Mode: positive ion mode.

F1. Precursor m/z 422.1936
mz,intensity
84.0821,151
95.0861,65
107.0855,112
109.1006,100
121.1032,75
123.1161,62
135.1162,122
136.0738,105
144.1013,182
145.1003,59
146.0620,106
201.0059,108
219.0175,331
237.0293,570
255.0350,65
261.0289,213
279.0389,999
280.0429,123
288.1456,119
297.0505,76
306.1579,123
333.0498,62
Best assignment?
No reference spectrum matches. Formula: undetermined. Fragments with one fitting formula: 107.0855 C8H11+, 95.0861 C7H11+. Retention 286 s.

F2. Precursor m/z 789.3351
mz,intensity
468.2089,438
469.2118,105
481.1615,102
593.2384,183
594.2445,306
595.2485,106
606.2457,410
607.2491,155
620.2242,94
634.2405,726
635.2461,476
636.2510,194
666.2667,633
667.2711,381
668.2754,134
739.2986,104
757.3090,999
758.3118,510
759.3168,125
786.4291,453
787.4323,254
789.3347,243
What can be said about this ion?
Best ion formula, uncertain: C41H49N4O12+. Estimated probability 0.68. Retention 292 s.
Annotated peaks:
  789.3347 C41H49N4O12+ (precursor)
  758.3118 C40H46N4O11+•
  757.3090 C40H45N4O11+ (loss of CH4O)
  739.2986 C40H43N4O10+ (loss of CH6O2)
  667.2711 C36H43O12+
  635.2461 C35H39O11+
  620.2242 C32H34N3O10+
  594.2445 C31H36N3O9+
  481.1615 C25H25N2O8+
  468.2089 C19H34NO12+

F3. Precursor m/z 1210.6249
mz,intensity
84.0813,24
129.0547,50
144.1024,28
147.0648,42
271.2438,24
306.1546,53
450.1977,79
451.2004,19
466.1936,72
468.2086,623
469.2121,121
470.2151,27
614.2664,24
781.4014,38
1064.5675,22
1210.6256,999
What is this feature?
Best ion formula, uncertain: C57H96NO26+. Estimated probability 0.54. Retention 298 s.
Annotated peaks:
  1210.6256 C57H96NO26+ (precursor)
  781.4014 C40H61O15+
  468.2086 C19H34NO12+
  466.1936 C19H32NO12+
  450.1977 C19H32NO11+
  306.1546 C13H24NO7+
  147.0648 C6H11O4+
  144.1024 C7H14NO2+
  129.0547 C6H9O3+

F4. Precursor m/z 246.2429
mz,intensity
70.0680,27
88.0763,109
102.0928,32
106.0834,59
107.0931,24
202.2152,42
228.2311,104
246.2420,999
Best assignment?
C14H32NO2+; most likely C14H31NO2 as [M+H]+. No structure assigned. A better scan would help confirm this. Estimated probability 0.84. Retention 304 s.
Structure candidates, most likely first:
  2-[decyl(2-hydroxyethyl)amino]ethanol, CCCCCCCCCCN(CCO)CCO as [M+H]+: 0.27
  Myristic acid, CCCCCCCCCCCCCC(=O)O as [M+NH4]+: 0.04
  other: 0.69
Annotated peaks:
  246.2420 C14H32NO2+ (precursor)
  228.2311 C14H30NO+ (loss of H2O)
  88.0763 C4H10NO+

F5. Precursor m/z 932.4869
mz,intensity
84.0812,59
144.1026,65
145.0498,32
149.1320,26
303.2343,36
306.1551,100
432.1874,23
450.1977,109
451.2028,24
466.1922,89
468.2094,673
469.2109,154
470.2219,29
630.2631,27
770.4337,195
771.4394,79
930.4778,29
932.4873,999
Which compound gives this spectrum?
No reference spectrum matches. Formula: undetermined. Neutral losses: C6H10O5 to 770.4337. Fragments with one fitting formula: 144.1026 C7H14NO2+, 84.0812 C5H10N+. Retention 303 s.

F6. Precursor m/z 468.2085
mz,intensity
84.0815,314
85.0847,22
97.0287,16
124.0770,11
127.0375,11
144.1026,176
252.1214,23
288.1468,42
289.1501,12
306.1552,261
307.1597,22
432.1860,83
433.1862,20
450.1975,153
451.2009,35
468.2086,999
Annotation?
Best ion formula, uncertain: C19H34NO12+. Estimated probability 0.60. Retention 296 s.
Annotated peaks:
  468.2086 C19H34NO12+ (precursor)
  450.1975 C19H32NO11+ (loss of H2O)
  432.1860 C19H30NO10+ (loss of 2 H2O)
  306.1552 C13H24NO7+
  144.1026 C7H14NO2+
  97.0287 C5H5O2+
  84.0815 C5H10N+

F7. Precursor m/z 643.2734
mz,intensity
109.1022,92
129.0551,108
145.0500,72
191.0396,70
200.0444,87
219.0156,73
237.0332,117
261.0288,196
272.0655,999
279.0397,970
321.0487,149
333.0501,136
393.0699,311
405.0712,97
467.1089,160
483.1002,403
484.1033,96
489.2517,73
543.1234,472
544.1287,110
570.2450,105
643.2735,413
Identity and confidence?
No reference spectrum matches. Formula: undetermined. Fragments with one fitting formula: 109.1022 C8H13+. Retention 295 s.

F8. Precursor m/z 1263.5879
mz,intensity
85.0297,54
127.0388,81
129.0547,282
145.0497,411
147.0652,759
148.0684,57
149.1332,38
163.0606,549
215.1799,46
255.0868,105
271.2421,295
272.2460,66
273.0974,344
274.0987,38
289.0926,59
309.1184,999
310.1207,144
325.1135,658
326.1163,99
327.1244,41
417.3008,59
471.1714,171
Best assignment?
Tentatively C=CC(C)(CCC=C(C)CCC=C(C)CCC=C(C)COC1OC(COC2OC(C)C(O)C(O)C2O)C(O)C(O)C1OC1OC(CO)C(O)C(O)C1O)OC1OC(CO)C(OC2OC(CO)C(O)C(O)C2O)C(O)C1OC1OC(CO)C(O)C(O)C1O or a related isomer (C56H94O31, [M+H]+). Class: Prenol lipids. Estimated probability 0.51. Retention 284 s.
Annotated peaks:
  471.1714 C18H31O14+
  417.3008 C26H41O4+
  327.1244 C19H19O5+
  325.1135 C12H21O10+
  309.1184 C12H21O9+
  289.0926 C12H17O8+
  273.0974 C12H17O7+
  271.2421 C20H31+
  255.0868 C12H15O6+
  215.1799 C16H23+
  163.0606 C6H11O5+
  147.0652 C6H11O4+
  145.0497 C6H9O4+
  129.0547 C6H9O3+
  127.0388 C6H7O3+
  85.0297 C4H5O2+

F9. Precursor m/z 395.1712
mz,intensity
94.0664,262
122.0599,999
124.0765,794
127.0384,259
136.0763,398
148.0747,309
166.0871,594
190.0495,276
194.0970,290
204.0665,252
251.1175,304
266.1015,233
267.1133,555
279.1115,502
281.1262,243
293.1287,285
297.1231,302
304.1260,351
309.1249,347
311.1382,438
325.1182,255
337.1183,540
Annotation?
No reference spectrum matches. Tentative formulas, best first: C21H23N4O4+ (score 0.28, explains 95%). Fragments with one fitting formula: 124.0765 C7H10NO+, 94.0664 C6H8N+. Retention 293 s.

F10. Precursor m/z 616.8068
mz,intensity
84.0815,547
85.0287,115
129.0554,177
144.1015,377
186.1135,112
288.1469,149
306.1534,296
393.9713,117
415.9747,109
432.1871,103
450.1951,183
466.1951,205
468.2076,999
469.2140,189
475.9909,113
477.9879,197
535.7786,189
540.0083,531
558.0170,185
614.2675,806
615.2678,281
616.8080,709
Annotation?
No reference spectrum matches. Formula: undetermined. Fragments with one fitting formula: 129.0554 C6H9O3+, 85.0287 C4H5O2+, 84.0815 C5H10N+. Retention 297 s.

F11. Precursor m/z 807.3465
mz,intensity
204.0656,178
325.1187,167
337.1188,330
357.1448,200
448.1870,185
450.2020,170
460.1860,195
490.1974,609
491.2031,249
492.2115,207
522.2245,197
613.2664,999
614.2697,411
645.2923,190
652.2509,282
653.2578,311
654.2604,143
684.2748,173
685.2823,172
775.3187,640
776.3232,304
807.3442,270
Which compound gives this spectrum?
Tentatively C=CC1=C(C)C(Cc2[nH]c(C3c4[nH]c(Cc5[nH]c(C=O)c(C)c5CCOC5OC(CO)C(O)C(O)C5O)c(C)c4C(=O)C3C(=O)OC)c(CCC(=O)O)c2C)NC1=O or a related isomer (C41H50N4O13, [M+H]+). Class: Tetrapyrroles and derivatives. Estimated probability 0.62. Retention 285 s.
Structure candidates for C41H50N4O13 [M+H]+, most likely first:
  C=CC1=C(C)C(Cc2[nH]c(C3c4[nH]c(Cc5[nH]c(C=O)c(C)c5CCOC5OC(CO)C(O)C(O)C5O)c(C)c4C(=O)C3C(=O)OC)c(CCC(=O)O)c2C)NC1=O: 0.62
  other: 0.38
Annotated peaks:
  807.3442 C41H51N4O13+ (precursor)
  775.3187 C40H47N4O12+ (loss of CH4O)
  685.2823 C36H45O13+
  684.2748 C34H42N3O12+
  653.2578 C35H41O12+
  645.2923 C35H41N4O8+
  490.1974 C27H28N3O6+
  460.1860 C26H26N3O5+
  450.2020 C25H28N3O5+
  448.1870 C25H26N3O5+
  357.1448 C19H21N2O5+
  325.1187 C18H17N2O4+
  204.0656 C11H10NO3+

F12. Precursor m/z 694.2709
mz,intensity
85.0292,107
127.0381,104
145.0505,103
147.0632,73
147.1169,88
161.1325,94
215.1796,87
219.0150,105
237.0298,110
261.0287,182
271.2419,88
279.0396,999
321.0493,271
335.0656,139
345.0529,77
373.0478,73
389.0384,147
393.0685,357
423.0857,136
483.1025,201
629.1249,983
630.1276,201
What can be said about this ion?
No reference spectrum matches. Formula: undetermined. Fragments with one fitting formula: 161.1325 C12H17+, 147.1169 C11H15+, 85.0292 C4H5O2+. Retention 288 s.

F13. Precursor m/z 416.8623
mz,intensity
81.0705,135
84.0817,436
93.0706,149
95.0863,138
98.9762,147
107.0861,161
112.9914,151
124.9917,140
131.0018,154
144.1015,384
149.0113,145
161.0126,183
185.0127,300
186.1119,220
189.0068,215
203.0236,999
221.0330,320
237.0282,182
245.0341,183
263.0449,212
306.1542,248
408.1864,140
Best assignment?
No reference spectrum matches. Formula: undetermined. Fragments with one fitting formula: 107.0861 C8H11+, 95.0863 C7H11+, 93.0706 C7H9+, 84.0817 C5H10N+, 81.0705 C6H9+. Retention 296 s.

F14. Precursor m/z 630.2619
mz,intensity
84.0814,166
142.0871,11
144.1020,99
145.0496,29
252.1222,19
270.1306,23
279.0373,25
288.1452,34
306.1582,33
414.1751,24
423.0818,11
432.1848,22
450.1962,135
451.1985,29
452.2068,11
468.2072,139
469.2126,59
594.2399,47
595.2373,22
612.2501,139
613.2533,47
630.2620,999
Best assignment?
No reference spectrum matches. Tentative formulas, best first: C32H38F2N3O8+ (score 0.49, explains 95%). Neutral losses: H2O to 612.2501, 2 H2O to 594.2399, C6H10O5 to 468.2072, C6H12O6 to 450.1962. Fragments with one fitting formula: 142.0871 C7H12NO2+, 84.0814 C5H10N+. Retention 285 s.

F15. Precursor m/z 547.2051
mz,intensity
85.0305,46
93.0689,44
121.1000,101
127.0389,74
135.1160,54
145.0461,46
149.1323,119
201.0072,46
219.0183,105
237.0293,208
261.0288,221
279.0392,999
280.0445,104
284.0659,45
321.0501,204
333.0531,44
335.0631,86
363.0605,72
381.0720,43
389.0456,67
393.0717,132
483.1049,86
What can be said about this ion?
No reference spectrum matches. Tentative formulas, best first: C28H32N2NaO8+ (score 0.12, explains 85%). Fragments with one fitting formula: 149.1323 C11H17+. Retention 302 s.

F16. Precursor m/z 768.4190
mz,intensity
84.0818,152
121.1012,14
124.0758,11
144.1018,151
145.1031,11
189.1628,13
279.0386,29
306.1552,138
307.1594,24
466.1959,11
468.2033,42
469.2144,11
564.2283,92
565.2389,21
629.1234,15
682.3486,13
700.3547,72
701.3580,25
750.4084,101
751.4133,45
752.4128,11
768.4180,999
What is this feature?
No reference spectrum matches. Formula: undetermined. Neutral losses: H2O to 750.4084, C5H8 to 700.3547. Fragments with one fitting formula: 121.1012 C9H13+, 84.0818 C5H10N+. Retention 316 s.

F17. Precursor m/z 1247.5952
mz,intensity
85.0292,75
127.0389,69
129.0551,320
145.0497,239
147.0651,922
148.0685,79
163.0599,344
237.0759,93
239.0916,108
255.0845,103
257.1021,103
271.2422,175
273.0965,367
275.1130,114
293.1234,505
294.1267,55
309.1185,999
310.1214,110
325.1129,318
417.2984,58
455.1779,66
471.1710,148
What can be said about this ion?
Tentatively C=CC(C)(CCC=C(C)CCC=C(C)CCC=C(C)COC1OC(COC2OC(C)C(O)C(O)C2O)C(OC2OC(C)C(OC3OC(CO)C(O)C(O)C3O)C(O)C2O)C(O)C1O)OC1OC(CO)C(O)C(O)C1OC1OC(CO)C(O)C(O)C1O or a related isomer (C56H94O30, [M+H]+). Class: Prenol lipids. Estimated probability 0.52. Retention 295 s.
Structure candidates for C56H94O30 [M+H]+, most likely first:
  C=CC(C)(CCC=C(C)CCC=C(C)CCC=C(C)COC1OC(COC2OC(C)C(O)C(O)C2O)C(O)C(OC2OC(C)C(O)C(O)C2O)C1OC1OC(CO)C(O)C(O)C1O)OC1OC(CO)C(O)C(O)C1OC1OC(CO)C(O)C(O)C1O: 0.30
  C=CC(C)(CCC=C(C)CCC=C(C)CCC=C(C)COC1OC(COC2OC(C)C(O)C(O)C2O)C(OC2OC(C)C(OC3OC(CO)C(O)C(O)C3O)C(O)C2O)C(O)C1O)OC1OC(CO)C(O)C(O)C1OC1OC(CO)C(O)C(O)C1O: 0.23
  C=CC(C)(CCC=C(C)CCC=C(C)CCC=C(C)COC1OC(COC2OC(C)C(O)C(O)C2O)C(OC2OC(C)C(O)C(O)C2O)C(O)C1O)OC1OC(CO)C(OC2OC(CO)C(O)C(O)C2O)C(O)C1OC1OC(CO)C(O)C(O)C1O: 0.06
  other: 0.41
Annotated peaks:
  471.1710 C18H31O14+
  417.2984 C26H41O4+
  325.1129 C12H21O10+
  309.1185 C12H21O9+
  293.1234 C12H21O8+
  275.1130 C12H19O7+
  273.0965 C12H17O7+
  271.2422 C20H31+
  257.1021 C12H17O6+
  239.0916 C12H15O5+
  237.0759 C12H13O5+
  163.0599 C6H11O5+
  147.0651 C6H11O4+
  145.0497 C6H9O4+
  129.0551 C6H9O3+
  127.0389 C6H7O3+
  85.0292 C4H5O2+

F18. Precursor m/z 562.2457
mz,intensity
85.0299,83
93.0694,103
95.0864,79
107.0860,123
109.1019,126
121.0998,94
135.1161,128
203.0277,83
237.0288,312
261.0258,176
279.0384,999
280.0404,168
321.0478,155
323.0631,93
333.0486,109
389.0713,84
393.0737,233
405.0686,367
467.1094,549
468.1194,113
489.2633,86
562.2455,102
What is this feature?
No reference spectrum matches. Formula: undetermined. Fragments with one fitting formula: 109.1019 C8H13+, 107.0860 C8H11+, 95.0864 C7H11+, 93.0694 C7H9+. Retention 307 s.

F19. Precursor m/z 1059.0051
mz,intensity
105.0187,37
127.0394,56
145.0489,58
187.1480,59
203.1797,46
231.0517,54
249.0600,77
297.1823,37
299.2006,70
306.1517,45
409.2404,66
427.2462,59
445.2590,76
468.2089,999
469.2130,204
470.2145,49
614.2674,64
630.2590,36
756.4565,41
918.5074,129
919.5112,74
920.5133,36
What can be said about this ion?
Best ion formula, uncertain: C68H132NO6+. Retention 308 s.

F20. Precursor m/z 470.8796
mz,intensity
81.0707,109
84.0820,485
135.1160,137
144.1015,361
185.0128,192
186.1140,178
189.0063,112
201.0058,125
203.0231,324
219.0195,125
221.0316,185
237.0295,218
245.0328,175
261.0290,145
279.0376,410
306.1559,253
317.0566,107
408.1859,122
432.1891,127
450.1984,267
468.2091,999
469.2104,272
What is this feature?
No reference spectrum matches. Formula: undetermined. Fragments with one fitting formula: 84.0820 C5H10N+, 81.0707 C6H9+. Retention 284 s.

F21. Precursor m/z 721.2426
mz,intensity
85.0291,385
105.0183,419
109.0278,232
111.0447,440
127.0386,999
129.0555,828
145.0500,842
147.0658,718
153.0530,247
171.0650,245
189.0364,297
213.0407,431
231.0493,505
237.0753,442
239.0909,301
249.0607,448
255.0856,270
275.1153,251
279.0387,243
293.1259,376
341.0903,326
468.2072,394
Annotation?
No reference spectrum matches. Formula: undetermined. Fragments with one fitting formula: 129.0555 C6H9O3+, 111.0447 C6H7O2+, 105.0183 C3H5O4+, 85.0291 C4H5O2+. Retention 311 s.

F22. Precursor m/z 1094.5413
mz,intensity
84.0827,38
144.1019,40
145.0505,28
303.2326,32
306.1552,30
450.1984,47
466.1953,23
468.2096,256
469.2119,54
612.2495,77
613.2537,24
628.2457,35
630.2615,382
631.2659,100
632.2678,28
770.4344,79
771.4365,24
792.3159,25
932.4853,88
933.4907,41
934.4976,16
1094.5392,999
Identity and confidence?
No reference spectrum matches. Formula: undetermined. Neutral losses: C6H10O5 to 932.4853, C12H20O10 to 770.4344. Retention 288 s.

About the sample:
Source given for the study: food metagenome
MS platform: maXis
Preparation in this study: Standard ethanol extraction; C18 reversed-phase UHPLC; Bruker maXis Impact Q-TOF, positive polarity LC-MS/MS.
Material: small red bell pepper with peel
Extract: ethanol
Method: C18 RP-UHPLC, positive mode LC-MS/MS, Bruker maXis Impact
Dataset: GFOP - Food - Plate2 fruit vegetable
Repository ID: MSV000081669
